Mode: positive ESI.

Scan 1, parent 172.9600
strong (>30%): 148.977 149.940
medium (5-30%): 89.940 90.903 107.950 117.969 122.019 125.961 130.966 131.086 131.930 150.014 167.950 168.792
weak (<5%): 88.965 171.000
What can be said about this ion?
Reads as inorganic or metal-containing ion. Eluted at 365 s.

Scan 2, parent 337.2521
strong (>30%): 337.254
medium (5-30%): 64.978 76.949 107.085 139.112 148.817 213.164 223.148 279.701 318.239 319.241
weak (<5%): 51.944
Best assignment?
Precursor loses H2O to 319.241. Fragments: 319.241 C24H31+, 223.148 C17H19+, 213.164 C16H21+, 139.112 C9H15O+, 107.085 C8H11+. Best ion formula, uncertain: C24H33O+. Eluted at 351 s.
Possible structures for C24H32O [M+H]+ (probability): C=C1CC2(C)C(CCC23OC=CC3=CC)C2CCC3=CCCCC3C12: 11% | CCCCCC1=CC=C(CCCCC)C2C3OC(c4ccccc43)C12: 5% | other: 84%

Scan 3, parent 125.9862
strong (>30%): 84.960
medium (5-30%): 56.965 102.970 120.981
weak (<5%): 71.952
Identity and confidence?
Likely calcium adduct ion: CaC3H4NO2+. Eluted at 369 s.

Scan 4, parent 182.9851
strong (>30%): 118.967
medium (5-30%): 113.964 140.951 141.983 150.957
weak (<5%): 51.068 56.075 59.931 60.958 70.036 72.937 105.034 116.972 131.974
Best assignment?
Reads as inorganic or metal-containing ion. Eluted at 363 s.

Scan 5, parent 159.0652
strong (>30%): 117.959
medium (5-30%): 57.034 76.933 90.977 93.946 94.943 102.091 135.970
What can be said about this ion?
Reads as inorganic or metal-containing ion. A better scan would help confirm this. Eluted at 352 s.

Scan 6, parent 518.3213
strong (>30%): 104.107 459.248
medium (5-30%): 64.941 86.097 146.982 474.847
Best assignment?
Precursor loses C3H9N to 459.248. Assigned ions: 459.248 C21H41NaO7P+, 146.982 C2H5NaO4P+, 104.107 C5H14NO+, 86.097 C5H12N+. Probably LPC 16:0, C24H50NO7P, as [M+Na]+. Eluted at 374 s.

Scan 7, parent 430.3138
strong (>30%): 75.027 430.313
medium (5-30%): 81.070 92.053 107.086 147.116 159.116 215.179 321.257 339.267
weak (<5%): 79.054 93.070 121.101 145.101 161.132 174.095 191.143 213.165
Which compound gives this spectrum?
Main product ions: 321.257 C24H33+, 215.179 C16H23+, 159.116 C12H15+, 92.053 C3H10NS+, 81.070 C6H9+, 75.027 C3H7S+. C27H44NOS+; most likely C27H47NO3S as [M+H-2H2O]+. No structure assigned. Eluted at 356 s.
Possible structures for C27H47NO3S [M+H-2H2O]+ (probability): CSCCNC(=O)CCC(C)C1CCC2C3C(O)CC4CC(O)CCC4(C)C3CCC12C: 24% | CSCCNC(=O)CCC(C)C1CCC2C3CC(O)C4CC(O)CCC4(C)C3CCC12C (in silico): 11% | CSCCNC(=O)CCC(C)C1CCC2C3CCC4CC(O)CCC4(C)C3CC(O)C12C: 4% | other: 61%

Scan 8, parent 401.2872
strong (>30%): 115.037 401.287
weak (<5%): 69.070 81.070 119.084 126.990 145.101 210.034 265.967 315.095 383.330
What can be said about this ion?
Main product ions: 115.037 C3H8NaO3+, 81.070 C6H9+. Best ion formula, uncertain: C20H42NaO6+. Eluted at 361 s.

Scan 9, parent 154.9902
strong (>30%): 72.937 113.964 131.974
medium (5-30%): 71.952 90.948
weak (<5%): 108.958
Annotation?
Reads as inorganic or metal-containing ion. Eluted at 354 s.

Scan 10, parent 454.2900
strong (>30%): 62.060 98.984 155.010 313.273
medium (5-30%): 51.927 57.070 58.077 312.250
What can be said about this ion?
Low-mass fragments fit 62.060 C2H8NO+, 57.070 C4H9+. No formula scored well. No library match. Eluted at 370 s.

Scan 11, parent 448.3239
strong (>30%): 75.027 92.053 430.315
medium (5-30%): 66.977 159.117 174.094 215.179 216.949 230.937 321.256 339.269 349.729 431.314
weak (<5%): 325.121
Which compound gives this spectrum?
Precursor loses H2O to 430.315. Fragment formulas: 430.315 C27H44NOS+, 339.269 C24H35O+, 215.179 C16H23+, 174.094 C8H16NOS+, 92.053 C3H10NS+, 75.027 C3H7S+. Best ion formula, uncertain: C27H46NO2S+. Eluted at 356 s.
Possible structures for C27H47NO3S [M+H-H2O]+ (probability): CSCCNC(=O)CCC(C)C1CCC2C3C(O)CC4CC(O)CCC4(C)C3CCC12C: 41% | CSCCNC(=O)CCC(C)C1CCC2C3CCC4CC(O)CCC4(C)C3CC(O)C12C: 5% | other: 54%

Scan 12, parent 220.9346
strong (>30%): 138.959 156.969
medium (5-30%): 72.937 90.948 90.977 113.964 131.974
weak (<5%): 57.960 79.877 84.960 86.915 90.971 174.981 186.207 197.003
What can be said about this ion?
Reads as inorganic or metal-containing ion. Eluted at 375 s.

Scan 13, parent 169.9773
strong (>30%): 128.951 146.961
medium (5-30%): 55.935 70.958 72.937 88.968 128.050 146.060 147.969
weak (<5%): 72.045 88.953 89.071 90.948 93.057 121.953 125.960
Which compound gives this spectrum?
Reads as inorganic or metal-containing ion. Eluted at 354 s.

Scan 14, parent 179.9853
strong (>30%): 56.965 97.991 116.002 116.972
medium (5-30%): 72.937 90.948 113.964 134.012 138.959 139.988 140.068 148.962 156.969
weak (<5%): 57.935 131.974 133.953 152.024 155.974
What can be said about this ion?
Reads as inorganic or metal-containing ion. Eluted at 356 s.

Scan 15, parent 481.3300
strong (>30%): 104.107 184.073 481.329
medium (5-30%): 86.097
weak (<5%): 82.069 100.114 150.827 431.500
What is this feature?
Low-mass fragments fit 104.107 C5H14NO+, 86.097 C5H12N+. No formula scored well. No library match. Eluted at 357 s.

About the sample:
Species: Rattus
MS platform: Q Exactive
Preparation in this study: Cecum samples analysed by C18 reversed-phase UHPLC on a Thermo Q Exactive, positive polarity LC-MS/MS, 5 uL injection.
Material: cecum
Method: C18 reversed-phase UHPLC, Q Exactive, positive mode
Project: SEED - Rat Cecum
Keywords: SEED, CMI, rat, cecum
Accession: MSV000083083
